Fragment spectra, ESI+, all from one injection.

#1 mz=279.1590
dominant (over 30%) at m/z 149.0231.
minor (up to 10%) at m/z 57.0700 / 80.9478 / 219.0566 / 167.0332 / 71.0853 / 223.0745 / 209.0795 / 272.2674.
[M+H]+ of C16H22O4; a weak lead is Dibutyl phthalate, CCCCOC(=O)c1ccccc1C(=O)OCCCC or something close to it. Class: Benzene and substituted derivatives. (p = 0.55). Eluted at 247 s. Energy setting: 30.
Peak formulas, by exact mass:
- 57.0700 C4H9+
- 149.0231 C8H5O3+
Ranked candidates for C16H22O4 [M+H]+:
- Dibutyl phthalate, CCCCOC(=O)c1ccccc1C(=O)OCCCC 0.55
- Diisobutyl phthalate, CC(C)COC(=O)c1ccccc1C(=O)OCC(C)C 0.11
- not listed 0.34

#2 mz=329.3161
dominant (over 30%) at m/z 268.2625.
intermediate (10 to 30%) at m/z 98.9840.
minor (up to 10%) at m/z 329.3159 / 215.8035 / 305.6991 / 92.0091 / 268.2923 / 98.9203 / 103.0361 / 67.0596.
Tentative formulas, best first: C19H41N2O2+ 0.47. Eluted at 249 s. Energy setting: 30.

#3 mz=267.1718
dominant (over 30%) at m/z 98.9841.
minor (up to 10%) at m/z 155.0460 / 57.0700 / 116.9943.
[M+H]+ of C12H27O4P, probably Tributyl phosphate, CCCCOP(=O)(OCCCC)OCCCC. (p = 0.75). Eluted at 252 s. Energy setting: 30.
Peak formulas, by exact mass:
- 98.9841 H4O4P+
- 155.0460 C4H12O4P+
Ranked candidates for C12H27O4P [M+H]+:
- Tributyl phosphate, CCCCOP(=O)(OCCCC)OCCCC 0.75
- Triisobutyl phosphate, CC(C)COP(=O)(OCC(C)C)OCC(C)C 0.06
- not listed 0.19

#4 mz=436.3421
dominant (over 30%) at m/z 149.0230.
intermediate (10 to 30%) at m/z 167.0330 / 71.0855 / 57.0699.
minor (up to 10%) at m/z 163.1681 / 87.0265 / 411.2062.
Ion C26H46NO4+, likely [M+NH4]+ of C26H42O4; structure open. (p = 0.92). Eluted at 253 s. Energy setting: 30.
Peak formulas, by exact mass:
- 57.0699 C4H9+
- 71.0855 C5H11+
- 149.0230 C8H5O3+
- 167.0330 C8H7O4+
Ranked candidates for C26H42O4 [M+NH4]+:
- Dinonyl phthalate, CCCCCCCCCOC(=O)c1ccccc1C(=O)OCCCCCCCCC 0.11
- Octyl decyl phthalate, CCCCCCCCCCOC(=O)c1ccccc1C(=O)OCCCCCCCC 0.05
- 1-O-heptyl 2-O-undecyl benzene-1,2-dicarboxylate, CCCCCCCCCCCOC(=O)c1ccccc1C(=O)OCCCCCCC 0.04
- bis(2-ethylheptyl) benzene-1,2-dicarboxylate, CCCCCC(CC)COC(=O)c1ccccc1C(=O)OCC(CC)CCCCC 0.03
- not listed 0.77

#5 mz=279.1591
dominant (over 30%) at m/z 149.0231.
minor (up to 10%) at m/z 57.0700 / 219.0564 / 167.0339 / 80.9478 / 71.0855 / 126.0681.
Tentatively MEHP, CCCCC(CC)COC(=O)c1ccccc1C(=O)O (C16H22O4, [M+H]+). Class: Benzene and substituted derivatives. (p = 0.66). Eluted at 254 s. Energy setting: 30.
Peak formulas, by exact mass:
- 57.0700 C4H9+
- 149.0231 C8H5O3+
Ranked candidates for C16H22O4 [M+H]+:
- MEHP, CCCCC(CC)COC(=O)c1ccccc1C(=O)O 0.66
- Octyl hydrogen phthalate, CCCCCCCCOC(=O)c1ccccc1C(=O)O 0.04
- not listed 0.30

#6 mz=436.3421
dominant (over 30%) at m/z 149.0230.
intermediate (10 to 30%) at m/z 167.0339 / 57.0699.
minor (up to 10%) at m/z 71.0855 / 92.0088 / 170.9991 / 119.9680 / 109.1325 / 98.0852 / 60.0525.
Ion C26H46NO4+, likely [M+NH4]+ of C26H42O4; structure open. (p = 0.91). Eluted at 259 s. Energy setting: 30.
Peak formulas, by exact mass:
- 57.0699 C4H9+
- 71.0855 C5H11+
- 149.0230 C8H5O3+
- 167.0339 C8H7O4+
Ranked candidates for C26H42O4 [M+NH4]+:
- Dinonyl phthalate, CCCCCCCCCOC(=O)c1ccccc1C(=O)OCCCCCCCCC 0.11
- Octyl decyl phthalate, CCCCCCCCCCOC(=O)c1ccccc1C(=O)OCCCCCCCC 0.05
- 1-O-heptyl 2-O-undecyl benzene-1,2-dicarboxylate, CCCCCCCCCCCOC(=O)c1ccccc1C(=O)OCCCCCCC 0.04
- bis(2-ethylheptyl) benzene-1,2-dicarboxylate, CCCCCC(CC)COC(=O)c1ccccc1C(=O)OCC(CC)CCCCC 0.03
- not listed 0.77

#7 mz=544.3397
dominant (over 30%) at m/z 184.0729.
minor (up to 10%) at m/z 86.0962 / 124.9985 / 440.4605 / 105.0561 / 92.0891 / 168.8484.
A weak lead: LPC 20:4, C28H50NO7P, [M+H]+. (p = 0.52). Eluted at 260 s. Energy setting: 30.
Peak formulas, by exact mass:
- 86.0962 C5H12N+
- 184.0729 C5H15NO4P+

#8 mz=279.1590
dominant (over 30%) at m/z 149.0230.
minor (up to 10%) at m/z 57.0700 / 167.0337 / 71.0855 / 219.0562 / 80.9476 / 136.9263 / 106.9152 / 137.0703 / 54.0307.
Tentatively MEHP, CCCCC(CC)COC(=O)c1ccccc1C(=O)O (C16H22O4, [M+H]+). Class: Benzene and substituted derivatives. (p = 0.65). Eluted at 260 s. Energy setting: 30.
Peak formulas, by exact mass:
- 57.0700 C4H9+
- 149.0230 C8H5O3+
Ranked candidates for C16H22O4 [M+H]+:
- MEHP, CCCCC(CC)COC(=O)c1ccccc1C(=O)O 0.65
- Octyl hydrogen phthalate, CCCCCCCCOC(=O)c1ccccc1C(=O)O 0.04
- not listed 0.31

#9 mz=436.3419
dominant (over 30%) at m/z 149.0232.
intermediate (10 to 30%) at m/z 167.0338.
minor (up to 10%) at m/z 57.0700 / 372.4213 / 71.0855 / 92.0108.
Ion C26H46NO4+, likely [M+NH4]+ of C26H42O4; structure open. (p = 0.92). Eluted at 265 s. Energy setting: 30.
Peak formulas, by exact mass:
- 57.0700 C4H9+
- 71.0855 C5H11+
- 149.0232 C8H5O3+
- 167.0338 C8H7O4+
Ranked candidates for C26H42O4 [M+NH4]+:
- Dinonyl phthalate, CCCCCCCCCOC(=O)c1ccccc1C(=O)OCCCCCCCCC 0.11
- Octyl decyl phthalate, CCCCCCCCCCOC(=O)c1ccccc1C(=O)OCCCCCCCC 0.05
- 1-O-heptyl 2-O-undecyl benzene-1,2-dicarboxylate, CCCCCCCCCCCOC(=O)c1ccccc1C(=O)OCCCCCCC 0.04
- bis(2-ethylheptyl) benzene-1,2-dicarboxylate, CCCCCC(CC)COC(=O)c1ccccc1C(=O)OCC(CC)CCCCC 0.03
- not listed 0.77

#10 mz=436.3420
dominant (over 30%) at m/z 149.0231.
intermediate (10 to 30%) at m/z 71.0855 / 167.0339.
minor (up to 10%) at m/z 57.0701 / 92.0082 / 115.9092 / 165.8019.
Ion C26H46NO4+, likely [M+NH4]+ of C26H42O4; structure open. (p = 0.92). Eluted at 272 s. Energy setting: 30.
Peak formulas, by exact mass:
- 57.0701 C4H9+
- 71.0855 C5H11+
- 149.0231 C8H5O3+
- 167.0339 C8H7O4+
Ranked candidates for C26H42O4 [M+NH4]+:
- Dinonyl phthalate, CCCCCCCCCOC(=O)c1ccccc1C(=O)OCCCCCCCCC 0.11
- Octyl decyl phthalate, CCCCCCCCCCOC(=O)c1ccccc1C(=O)OCCCCCCCC 0.05
- 1-O-heptyl 2-O-undecyl benzene-1,2-dicarboxylate, CCCCCCCCCCCOC(=O)c1ccccc1C(=O)OCCCCCCC 0.04
- bis(2-ethylheptyl) benzene-1,2-dicarboxylate, CCCCCC(CC)COC(=O)c1ccccc1C(=O)OCC(CC)CCCCC 0.03
- not listed 0.77

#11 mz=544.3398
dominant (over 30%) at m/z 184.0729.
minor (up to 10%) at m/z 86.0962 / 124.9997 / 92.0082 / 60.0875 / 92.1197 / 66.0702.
A weak lead: LPC 20:4, C28H50NO7P, [M+H]+. (p = 0.53). Eluted at 272 s. Energy setting: 30.
Peak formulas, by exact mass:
- 86.0962 C5H12N+
- 184.0729 C5H15NO4P+

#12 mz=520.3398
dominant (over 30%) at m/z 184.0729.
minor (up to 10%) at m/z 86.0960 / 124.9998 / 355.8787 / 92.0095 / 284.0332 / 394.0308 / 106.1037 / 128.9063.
Likely the lipid LPC 18:2 (C26H50NO7P, [M+H]+). (p = 0.82). Eluted at 277 s. Energy setting: 30.
Peak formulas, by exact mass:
- 86.0960 C5H12N+
- 124.9998 C2H6O4P+
- 184.0729 C5H15NO4P+

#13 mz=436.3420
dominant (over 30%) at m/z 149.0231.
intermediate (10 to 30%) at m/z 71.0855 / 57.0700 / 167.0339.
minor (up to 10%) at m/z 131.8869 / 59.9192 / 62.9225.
Ion C26H46NO4+, likely [M+NH4]+ of C26H42O4; structure open. (p = 0.92). Eluted at 278 s. Energy setting: 30.
Peak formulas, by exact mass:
- 57.0700 C4H9+
- 71.0855 C5H11+
- 149.0231 C8H5O3+
- 167.0339 C8H7O4+
Ranked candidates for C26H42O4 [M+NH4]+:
- Dinonyl phthalate, CCCCCCCCCOC(=O)c1ccccc1C(=O)OCCCCCCCCC 0.11
- Octyl decyl phthalate, CCCCCCCCCCOC(=O)c1ccccc1C(=O)OCCCCCCCC 0.05
- 1-O-heptyl 2-O-undecyl benzene-1,2-dicarboxylate, CCCCCCCCCCCOC(=O)c1ccccc1C(=O)OCCCCCCC 0.04
- bis(2-ethylheptyl) benzene-1,2-dicarboxylate, CCCCCC(CC)COC(=O)c1ccccc1C(=O)OCC(CC)CCCCC 0.03
- not listed 0.77

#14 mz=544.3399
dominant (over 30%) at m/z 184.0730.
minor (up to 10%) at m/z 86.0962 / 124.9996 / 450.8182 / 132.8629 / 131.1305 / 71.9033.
A weak lead: LPC 20:4, C28H50NO7P, [M+H]+. (p = 0.53). Eluted at 279 s. Energy setting: 30.
Peak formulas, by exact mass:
- 86.0962 C5H12N+
- 184.0730 C5H15NO4P+

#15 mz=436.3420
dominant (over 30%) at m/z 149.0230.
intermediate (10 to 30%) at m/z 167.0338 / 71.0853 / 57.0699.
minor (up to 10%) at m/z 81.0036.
Ion C26H46NO4+, likely [M+NH4]+ of C26H42O4; structure open. (p = 0.93). Eluted at 284 s. Energy setting: 30.
Peak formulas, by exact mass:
- 57.0699 C4H9+
- 71.0853 C5H11+
- 149.0230 C8H5O3+
- 167.0338 C8H7O4+
Ranked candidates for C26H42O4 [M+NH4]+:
- Dinonyl phthalate, CCCCCCCCCOC(=O)c1ccccc1C(=O)OCCCCCCCCC 0.11
- Octyl decyl phthalate, CCCCCCCCCCOC(=O)c1ccccc1C(=O)OCCCCCCCC 0.05
- 1-O-heptyl 2-O-undecyl benzene-1,2-dicarboxylate, CCCCCCCCCCCOC(=O)c1ccccc1C(=O)OCCCCCCC 0.04
- bis(2-ethylheptyl) benzene-1,2-dicarboxylate, CCCCCC(CC)COC(=O)c1ccccc1C(=O)OCC(CC)CCCCC 0.03
- not listed 0.77

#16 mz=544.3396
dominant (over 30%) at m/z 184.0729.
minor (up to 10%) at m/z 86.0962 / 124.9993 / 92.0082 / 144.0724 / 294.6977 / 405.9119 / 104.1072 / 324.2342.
A weak lead: LPC 20:4, C28H50NO7P, [M+H]+. (p = 0.53). Eluted at 285 s. Energy setting: 30.
Peak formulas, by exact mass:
- 86.0962 C5H12N+
- 184.0729 C5H15NO4P+

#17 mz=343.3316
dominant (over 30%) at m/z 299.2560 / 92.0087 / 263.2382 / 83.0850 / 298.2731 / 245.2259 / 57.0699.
Tentative composition C20H43N2O2+. A better scan would help confirm this. Much of the strong signal is not assigned to this ion. Eluted at 286 s. Energy setting: 30.

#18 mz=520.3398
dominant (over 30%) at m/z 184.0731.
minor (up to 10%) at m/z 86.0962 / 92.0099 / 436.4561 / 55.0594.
Likely the lipid LPC 18:2 (C26H50NO7P, [M+H]+). (p = 0.81). Eluted at 289 s. Energy setting: 30.
Peak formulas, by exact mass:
- 86.0962 C5H12N+
- 184.0731 C5H15NO4P+

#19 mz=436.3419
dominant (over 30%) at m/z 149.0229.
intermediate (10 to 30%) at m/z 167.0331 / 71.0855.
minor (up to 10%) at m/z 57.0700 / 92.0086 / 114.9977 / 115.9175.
Ion C26H46NO4+, likely [M+NH4]+ of C26H42O4; structure open. (p = 0.92). Eluted at 291 s. Energy setting: 30.
Peak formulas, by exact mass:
- 57.0700 C4H9+
- 71.0855 C5H11+
- 149.0229 C8H5O3+
- 167.0331 C8H7O4+
Ranked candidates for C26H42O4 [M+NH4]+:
- Dinonyl phthalate, CCCCCCCCCOC(=O)c1ccccc1C(=O)OCCCCCCCCC 0.11
- Octyl decyl phthalate, CCCCCCCCCCOC(=O)c1ccccc1C(=O)OCCCCCCCC 0.05
- 1-O-heptyl 2-O-undecyl benzene-1,2-dicarboxylate, CCCCCCCCCCCOC(=O)c1ccccc1C(=O)OCCCCCCC 0.04
- bis(2-ethylheptyl) benzene-1,2-dicarboxylate, CCCCCC(CC)COC(=O)c1ccccc1C(=O)OCC(CC)CCCCC 0.03
- not listed 0.77

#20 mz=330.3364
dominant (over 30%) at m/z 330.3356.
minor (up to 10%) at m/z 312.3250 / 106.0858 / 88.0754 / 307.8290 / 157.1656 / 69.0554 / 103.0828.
Composition C20H44NO2+; not identified further. A better scan would help confirm this. (p = 0.98). Eluted at 292 s. Energy setting: 30.
Peak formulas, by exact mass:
- 312.3250 C20H42NO+ loss of H2O
- 330.3356 precursor

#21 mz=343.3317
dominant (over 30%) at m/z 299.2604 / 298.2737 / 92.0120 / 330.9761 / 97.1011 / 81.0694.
Tentative composition C20H43N2O2+. Eluted at 292 s. Energy setting: 30.

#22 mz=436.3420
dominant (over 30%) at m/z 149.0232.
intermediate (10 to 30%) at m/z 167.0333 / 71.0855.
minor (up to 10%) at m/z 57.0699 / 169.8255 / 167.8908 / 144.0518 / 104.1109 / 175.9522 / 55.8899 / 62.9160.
Ion C26H46NO4+, likely [M+NH4]+ of C26H42O4; structure open. (p = 0.91). Eluted at 297 s. Energy setting: 30.
Peak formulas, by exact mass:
- 57.0699 C4H9+
- 71.0855 C5H11+
- 149.0232 C8H5O3+
- 167.0333 C8H7O4+
Ranked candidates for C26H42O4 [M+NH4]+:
- Dinonyl phthalate, CCCCCCCCCOC(=O)c1ccccc1C(=O)OCCCCCCCCC 0.11
- Octyl decyl phthalate, CCCCCCCCCCOC(=O)c1ccccc1C(=O)OCCCCCCCC 0.05
- 1-O-heptyl 2-O-undecyl benzene-1,2-dicarboxylate, CCCCCCCCCCCOC(=O)c1ccccc1C(=O)OCCCCCCC 0.04
- bis(2-ethylheptyl) benzene-1,2-dicarboxylate, CCCCCC(CC)COC(=O)c1ccccc1C(=O)OCC(CC)CCCCC 0.03
- not listed 0.77

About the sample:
Sample origin: Mus musculus
Mass spectrometer: Thermo Q Exactive Orbitrap
Genotype: wild type
Material: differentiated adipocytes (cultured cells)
Dose: 100 uM
Time: 96 h
Strain: 3T3-L1
Treatment: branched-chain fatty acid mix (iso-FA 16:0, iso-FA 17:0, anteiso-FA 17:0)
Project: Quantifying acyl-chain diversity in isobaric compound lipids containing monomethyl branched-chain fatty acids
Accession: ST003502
